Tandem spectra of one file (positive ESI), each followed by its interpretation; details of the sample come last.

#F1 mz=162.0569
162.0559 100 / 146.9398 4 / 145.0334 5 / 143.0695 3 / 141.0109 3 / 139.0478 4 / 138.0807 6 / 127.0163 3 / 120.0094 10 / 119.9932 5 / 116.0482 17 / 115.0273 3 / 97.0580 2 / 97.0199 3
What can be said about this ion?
The ion is C6H12NO2S+. A better scan would help confirm this. tR 0.3 min.

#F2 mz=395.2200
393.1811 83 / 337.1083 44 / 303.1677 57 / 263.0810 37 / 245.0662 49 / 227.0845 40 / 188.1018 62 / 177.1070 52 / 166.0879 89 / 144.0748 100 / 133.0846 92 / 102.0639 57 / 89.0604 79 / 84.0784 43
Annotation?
Tentatively Quisinostat, Cn1cc(CNCC2CCN(c3ncc(C(=O)NO)cn3)CC2)c2ccccc21 (C21H26N6O2, [M+H]+). tR 2.8 min.
Chance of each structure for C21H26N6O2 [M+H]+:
- Quisinostat, Cn1cc(CNCC2CCN(c3ncc(C(=O)NO)cn3)CC2)c2ccccc21, p=56%
- something else, p=44%
Annotated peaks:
- 263.0810 = C16H11N2O2+

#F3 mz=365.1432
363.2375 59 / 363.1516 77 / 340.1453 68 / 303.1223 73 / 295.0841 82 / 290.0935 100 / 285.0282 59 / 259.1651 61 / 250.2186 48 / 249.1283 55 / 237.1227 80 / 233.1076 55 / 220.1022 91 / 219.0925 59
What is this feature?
Ion formula probably C22H22ClN2O+. Another ion of the same compound would help confirm this. tR 3.5 min.

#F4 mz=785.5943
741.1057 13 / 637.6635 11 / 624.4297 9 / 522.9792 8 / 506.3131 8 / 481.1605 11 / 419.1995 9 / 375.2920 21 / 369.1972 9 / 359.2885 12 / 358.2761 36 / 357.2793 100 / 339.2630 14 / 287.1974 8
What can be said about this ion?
Ion formula probably C48H81O8+. tR 4.1 min.

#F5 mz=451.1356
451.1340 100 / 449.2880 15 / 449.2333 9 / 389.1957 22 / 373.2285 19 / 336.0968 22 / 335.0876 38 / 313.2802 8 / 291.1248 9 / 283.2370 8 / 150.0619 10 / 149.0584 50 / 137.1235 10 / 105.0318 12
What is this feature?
Ion formula probably C23H24NaO8+. tR 4.2 min.

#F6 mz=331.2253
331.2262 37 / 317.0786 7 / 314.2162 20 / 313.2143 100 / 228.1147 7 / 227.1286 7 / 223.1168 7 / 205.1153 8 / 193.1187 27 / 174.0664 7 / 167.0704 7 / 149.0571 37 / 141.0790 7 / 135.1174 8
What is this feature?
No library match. Formula: undetermined. Neutral losses: H2O to 313.2143. Small ions: 135.1174 C10H15+. tR 4.5 min.

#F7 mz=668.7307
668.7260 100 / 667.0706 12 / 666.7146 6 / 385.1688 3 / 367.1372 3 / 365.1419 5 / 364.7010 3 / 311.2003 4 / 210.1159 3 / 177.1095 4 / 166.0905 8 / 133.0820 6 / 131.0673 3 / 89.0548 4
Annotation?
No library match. Formula: undetermined. tR 4.5 min.

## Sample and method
Organism: Homo sapiens
Instrument: maXis
Material: feces
Clinical group: healthy
Title: DrugMetabolism
Accession: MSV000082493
